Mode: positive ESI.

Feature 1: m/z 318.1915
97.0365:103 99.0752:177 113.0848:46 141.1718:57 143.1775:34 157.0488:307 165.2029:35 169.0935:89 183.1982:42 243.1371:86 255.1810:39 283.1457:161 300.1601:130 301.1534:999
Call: Ion formula C15H28NO6+; adduct and structure open. This scan alone may not settle the call. RT = 61 s

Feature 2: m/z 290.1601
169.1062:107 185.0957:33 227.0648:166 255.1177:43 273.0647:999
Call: Ion formula C13H24NO6+; adduct and structure open. This scan alone may not settle the call. Much of the strong signal is not assigned to this ion. RT = 100 s

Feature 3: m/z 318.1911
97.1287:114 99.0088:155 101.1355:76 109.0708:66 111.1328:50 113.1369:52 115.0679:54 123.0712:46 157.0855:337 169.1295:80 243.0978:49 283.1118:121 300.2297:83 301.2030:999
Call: Ion formula C15H28NO6+; adduct and structure open. This scan alone may not settle the call. Much of the strong signal is not assigned to this ion. RT = 86 s

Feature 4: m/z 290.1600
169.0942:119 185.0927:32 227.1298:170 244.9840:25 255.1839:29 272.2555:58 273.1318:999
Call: Ion formula C13H24NO6+; adduct and structure open. This scan alone may not settle the call. RT = 31 s

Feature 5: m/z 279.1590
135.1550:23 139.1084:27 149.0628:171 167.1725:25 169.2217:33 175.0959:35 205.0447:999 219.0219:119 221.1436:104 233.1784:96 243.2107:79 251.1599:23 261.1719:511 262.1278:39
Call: Ion formula C16H23O4+; adduct and structure open. This scan alone may not settle the call. Much of the strong signal is not assigned to this ion. RT = 85 s

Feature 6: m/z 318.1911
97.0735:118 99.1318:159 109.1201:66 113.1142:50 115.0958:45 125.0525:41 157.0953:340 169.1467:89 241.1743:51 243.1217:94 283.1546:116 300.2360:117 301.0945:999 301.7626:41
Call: Ion formula C15H28NO6+; adduct and structure open. This scan alone may not settle the call. Much of the strong signal is not assigned to this ion. RT = 9 s

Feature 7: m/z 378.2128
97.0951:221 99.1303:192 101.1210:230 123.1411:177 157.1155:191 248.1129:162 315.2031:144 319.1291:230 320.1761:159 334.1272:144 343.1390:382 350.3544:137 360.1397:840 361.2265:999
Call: Tentative composition C17H32NO8+. This scan alone may not settle the call. Much of the strong signal is not assigned to this ion. RT = 83 s

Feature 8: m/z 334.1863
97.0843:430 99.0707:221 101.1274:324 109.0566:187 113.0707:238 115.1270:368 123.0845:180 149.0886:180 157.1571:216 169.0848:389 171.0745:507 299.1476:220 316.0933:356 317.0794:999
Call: By mass alone: 113.0707 C5H9N2O+. No confident formula. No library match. RT = 41 s

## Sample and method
Species: Homo sapiens
Mass spectrometer: LTQ Velos ETD
Material: cerebrospinal fluid
Clinical group: reference population (no known metabolic disease)
Method: lipidomics LC-MS/MS positive mode
Title: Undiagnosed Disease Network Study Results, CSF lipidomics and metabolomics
